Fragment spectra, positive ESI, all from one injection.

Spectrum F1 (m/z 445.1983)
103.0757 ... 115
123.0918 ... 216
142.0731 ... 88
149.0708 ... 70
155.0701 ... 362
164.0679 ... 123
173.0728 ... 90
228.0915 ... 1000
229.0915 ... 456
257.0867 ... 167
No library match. No confident formula. tR 4.0 min.

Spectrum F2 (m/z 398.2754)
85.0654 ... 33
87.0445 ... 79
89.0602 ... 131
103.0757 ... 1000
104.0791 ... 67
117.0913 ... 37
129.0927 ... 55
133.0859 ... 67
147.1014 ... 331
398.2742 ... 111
Tentatively C=CCOCCOCCOCCOCCOCCOCCOCCOC (C18H36O8, [M+NH4]+). Class: Organooxygen compounds. Estimated probability 0.68. tR 4.0 min.
Ranked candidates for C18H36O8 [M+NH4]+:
- C=CCOCCOCCOCCOCCOCCOCCOCCOC 0.68
- not listed 0.32
Peak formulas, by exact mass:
- 87.0445 = C4H7O2+
- 89.0602 = C4H9O2+
- 103.0757 = C5H11O2+
- 129.0927 = C7H13O2+
- 147.1014 = C7H15O3+
- 398.2742 = precursor

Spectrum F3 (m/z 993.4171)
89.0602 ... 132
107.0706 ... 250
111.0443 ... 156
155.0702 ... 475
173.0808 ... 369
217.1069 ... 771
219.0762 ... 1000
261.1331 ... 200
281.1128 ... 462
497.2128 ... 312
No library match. No confident formula. Small ions: 107.0706 C4H11O3+, 89.0602 C4H9O2+. tR 4.0 min.

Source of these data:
Organism or sample type: Homo sapiens
Instrument: Q Exactive
Study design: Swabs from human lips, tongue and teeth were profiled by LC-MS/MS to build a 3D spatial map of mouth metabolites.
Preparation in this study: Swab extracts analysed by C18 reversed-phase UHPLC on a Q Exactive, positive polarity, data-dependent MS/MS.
Method: C18 RP-UHPLC, Q Exactive, positive mode
Material: mouth swab
Project: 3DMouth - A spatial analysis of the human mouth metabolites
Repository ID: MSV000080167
